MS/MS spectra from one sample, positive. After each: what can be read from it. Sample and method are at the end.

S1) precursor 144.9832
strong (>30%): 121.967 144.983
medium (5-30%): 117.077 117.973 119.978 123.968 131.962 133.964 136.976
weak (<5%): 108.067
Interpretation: Likely inorganic or metal-containing ion. It comes off at 12.5 min.

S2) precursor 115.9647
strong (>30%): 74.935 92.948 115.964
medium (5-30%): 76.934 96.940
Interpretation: Likely inorganic or metal-containing ion. This scan alone may not settle the call. It comes off at 12.5 min.

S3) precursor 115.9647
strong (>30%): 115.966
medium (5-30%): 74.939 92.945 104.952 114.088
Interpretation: Likely inorganic or metal-containing ion. This scan alone may not settle the call. It comes off at 12.6 min.

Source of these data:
Organism or sample type: Citrus sinensis
MS platform: maXis 4G
Preparation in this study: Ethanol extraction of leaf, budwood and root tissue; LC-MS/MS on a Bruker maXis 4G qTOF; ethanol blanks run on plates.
Setting: orchard grove
Genotype: rootstock Swingle
Disease rating: 3.5
Health: Sick
Material: Roots
Strain: Hamlin scion
Extract: ethanol
Data set: UCR citrus survivor study orchard samples 2016 2017
